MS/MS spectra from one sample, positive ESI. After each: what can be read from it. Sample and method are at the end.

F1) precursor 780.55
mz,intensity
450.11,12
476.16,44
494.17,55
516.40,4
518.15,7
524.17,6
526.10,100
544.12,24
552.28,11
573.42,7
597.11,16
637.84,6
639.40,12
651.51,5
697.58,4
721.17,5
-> Ion formula probably C44H79NO8P+. This scan alone may not settle the call. Elutes at 18.5 min.

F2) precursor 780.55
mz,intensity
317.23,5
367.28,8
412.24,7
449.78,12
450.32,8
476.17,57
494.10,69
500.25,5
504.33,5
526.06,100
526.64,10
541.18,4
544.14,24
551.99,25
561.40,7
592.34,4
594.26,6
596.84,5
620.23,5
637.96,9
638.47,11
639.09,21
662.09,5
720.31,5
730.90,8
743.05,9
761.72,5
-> Ion formula probably C44H79NO8P+. This scan alone may not settle the call. Elutes at 18.5 min.

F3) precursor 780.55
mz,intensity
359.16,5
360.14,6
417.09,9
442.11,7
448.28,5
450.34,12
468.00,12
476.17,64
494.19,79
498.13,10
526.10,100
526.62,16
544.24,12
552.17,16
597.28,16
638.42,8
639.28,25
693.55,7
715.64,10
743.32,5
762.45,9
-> Ion formula probably C44H79NO8P+. This scan alone may not settle the call. Elutes at 18.5 min.

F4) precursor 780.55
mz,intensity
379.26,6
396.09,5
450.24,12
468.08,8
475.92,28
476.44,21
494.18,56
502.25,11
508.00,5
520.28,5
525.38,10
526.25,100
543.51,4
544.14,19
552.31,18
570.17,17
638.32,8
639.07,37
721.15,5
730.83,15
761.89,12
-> Ion formula probably C44H79NO8P+. This scan alone may not settle the call. Elutes at 18.6 min.

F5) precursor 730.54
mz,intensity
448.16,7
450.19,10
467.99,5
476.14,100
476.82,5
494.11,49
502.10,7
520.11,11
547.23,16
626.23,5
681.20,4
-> Ion formula probably C40H77NO8P+. This scan alone may not settle the call. Elutes at 18.6 min.

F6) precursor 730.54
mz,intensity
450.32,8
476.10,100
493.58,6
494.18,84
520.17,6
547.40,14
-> Ion formula probably C40H77NO8P+. This scan alone may not settle the call. Elutes at 18.6 min.

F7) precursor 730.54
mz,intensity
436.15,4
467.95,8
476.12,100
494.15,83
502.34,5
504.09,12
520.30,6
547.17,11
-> Ion formula probably C40H77NO8P+. This scan alone may not settle the call. Elutes at 18.6 min.

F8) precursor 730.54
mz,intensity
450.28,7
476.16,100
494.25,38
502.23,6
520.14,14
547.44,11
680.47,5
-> Ion formula probably C40H77NO8P+. This scan alone may not settle the call. Elutes at 18.7 min.

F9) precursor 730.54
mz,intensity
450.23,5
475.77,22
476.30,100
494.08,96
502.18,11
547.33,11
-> Ion formula probably C40H77NO8P+. This scan alone may not settle the call. Elutes at 18.7 min.

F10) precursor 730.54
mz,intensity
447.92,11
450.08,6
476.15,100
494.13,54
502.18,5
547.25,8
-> Ion formula probably C40H77NO8P+. This scan alone may not settle the call. Elutes at 18.7 min.

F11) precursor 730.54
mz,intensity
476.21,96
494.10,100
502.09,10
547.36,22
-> Ion formula probably C40H77NO8P+. This scan alone may not settle the call. Elutes at 18.8 min.

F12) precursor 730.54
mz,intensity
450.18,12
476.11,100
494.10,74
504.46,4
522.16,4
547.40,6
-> Ion formula probably C40H77NO8P+. This scan alone may not settle the call. Elutes at 18.8 min.

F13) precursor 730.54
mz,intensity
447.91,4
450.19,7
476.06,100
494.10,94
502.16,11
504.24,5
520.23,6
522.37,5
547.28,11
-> Ion formula probably C40H77NO8P+. This scan alone may not settle the call. Elutes at 18.8 min.

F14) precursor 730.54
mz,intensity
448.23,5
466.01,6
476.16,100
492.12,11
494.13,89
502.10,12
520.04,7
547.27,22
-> Ion formula probably C40H77NO8P+. This scan alone may not settle the call. Elutes at 18.9 min.

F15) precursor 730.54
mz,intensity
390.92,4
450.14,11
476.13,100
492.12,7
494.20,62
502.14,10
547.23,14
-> Ion formula probably C40H77NO8P+. This scan alone may not settle the call. Elutes at 18.9 min.

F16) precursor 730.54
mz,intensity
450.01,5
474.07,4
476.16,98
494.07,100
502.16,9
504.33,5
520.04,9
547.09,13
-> Ion formula probably C40H77NO8P+. This scan alone may not settle the call. Elutes at 19.0 min.

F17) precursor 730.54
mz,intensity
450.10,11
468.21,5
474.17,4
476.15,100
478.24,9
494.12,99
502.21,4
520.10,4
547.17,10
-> Ion formula probably C40H77NO8P+. This scan alone may not settle the call. Elutes at 19.0 min.

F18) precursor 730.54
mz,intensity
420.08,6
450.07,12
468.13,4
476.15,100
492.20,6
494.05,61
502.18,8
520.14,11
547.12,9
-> Ion formula probably C40H77NO8P+. This scan alone may not settle the call. Elutes at 19.0 min.

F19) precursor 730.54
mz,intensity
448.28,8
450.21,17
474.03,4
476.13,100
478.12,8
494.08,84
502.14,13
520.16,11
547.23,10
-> Ion formula probably C40H77NO8P+. This scan alone may not settle the call. Elutes at 19.1 min.

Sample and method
Species: Homo sapiens
Preparation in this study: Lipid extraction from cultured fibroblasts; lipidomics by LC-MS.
Run details: material: fibroblast cells; treatment: mock infection
Dataset: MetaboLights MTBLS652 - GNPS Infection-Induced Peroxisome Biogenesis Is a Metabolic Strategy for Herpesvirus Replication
